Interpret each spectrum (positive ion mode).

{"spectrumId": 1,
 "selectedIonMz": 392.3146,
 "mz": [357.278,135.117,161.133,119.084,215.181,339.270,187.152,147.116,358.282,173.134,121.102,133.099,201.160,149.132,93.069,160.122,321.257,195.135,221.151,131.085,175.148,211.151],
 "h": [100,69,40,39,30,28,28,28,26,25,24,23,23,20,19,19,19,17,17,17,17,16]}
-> Ion formula C24H42NO3+; adduct and structure open. RT 264 s.

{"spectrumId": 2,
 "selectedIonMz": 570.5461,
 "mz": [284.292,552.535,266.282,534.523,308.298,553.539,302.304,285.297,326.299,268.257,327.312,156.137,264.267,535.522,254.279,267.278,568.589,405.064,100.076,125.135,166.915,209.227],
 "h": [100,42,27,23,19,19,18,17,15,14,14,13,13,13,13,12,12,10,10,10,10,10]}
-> Likely the lipid Cer 35:0;O3 (C35H71NO4, [M+H]+). RT 423 s.
Peaks:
  m/z 552.535 C35H70NO3+ (H2O lost)
  m/z 534.523 C35H68NO2+ (2 H2O lost)
  m/z 302.304 C18H40NO2+
  m/z 284.292 C18H38NO+
  m/z 266.282 C18H36N+
  m/z 264.267 C18H34N+
  m/z 156.137 C9H18NO+
  m/z 100.076 C5H10NO+

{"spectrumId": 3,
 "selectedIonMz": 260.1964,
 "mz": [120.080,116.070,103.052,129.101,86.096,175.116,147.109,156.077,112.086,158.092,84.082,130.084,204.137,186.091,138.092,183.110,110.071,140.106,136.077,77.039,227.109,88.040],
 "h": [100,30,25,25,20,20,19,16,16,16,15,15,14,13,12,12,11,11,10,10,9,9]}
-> Small ions: 158.092 C6H12N3O2+, 116.070 C5H10NO2+, 112.086 C5H10N3+, 86.096 C5H12N+. Formula candidates: C12H26N3O3+, score 0.14. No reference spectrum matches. RT 106 s.

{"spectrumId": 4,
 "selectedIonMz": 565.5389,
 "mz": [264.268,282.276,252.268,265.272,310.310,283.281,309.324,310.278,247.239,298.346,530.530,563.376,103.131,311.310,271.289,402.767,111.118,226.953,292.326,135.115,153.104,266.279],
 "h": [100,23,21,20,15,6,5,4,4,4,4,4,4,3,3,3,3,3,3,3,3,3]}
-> A weak lead: Cer 36:2;O2, C36H69NO3, [M+H]+. What was isolated is the M+1 isotope of that ion. RT 454 s.

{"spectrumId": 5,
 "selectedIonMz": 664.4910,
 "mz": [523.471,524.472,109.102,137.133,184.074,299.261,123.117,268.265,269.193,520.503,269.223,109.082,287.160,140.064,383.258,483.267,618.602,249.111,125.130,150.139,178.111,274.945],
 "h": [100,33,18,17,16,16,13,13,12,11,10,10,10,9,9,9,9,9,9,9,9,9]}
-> Ion formula C35H71NO8P+; adduct and structure open. RT 319 s.

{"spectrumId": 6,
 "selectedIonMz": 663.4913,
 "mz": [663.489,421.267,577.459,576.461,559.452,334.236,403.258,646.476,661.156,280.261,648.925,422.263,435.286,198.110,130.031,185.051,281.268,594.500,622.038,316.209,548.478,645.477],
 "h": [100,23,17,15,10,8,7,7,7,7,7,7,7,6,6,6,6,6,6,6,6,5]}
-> Mass differences fit H2O to 645.477. No confident formula. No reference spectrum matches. RT 464 s.

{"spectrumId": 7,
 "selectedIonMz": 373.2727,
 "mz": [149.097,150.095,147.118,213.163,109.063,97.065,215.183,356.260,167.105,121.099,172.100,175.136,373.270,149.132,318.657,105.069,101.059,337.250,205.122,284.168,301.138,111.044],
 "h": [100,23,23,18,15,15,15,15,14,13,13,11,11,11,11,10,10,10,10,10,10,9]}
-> Ion formula probably C24H37O3+. RT 236 s.

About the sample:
Organism or sample type: Mus musculus
Mass spectrometer: impact
Genotype: ApoE knockout
Material: feces
Data set: ApoE-Knockout Mice Hypoxia Antibiotics
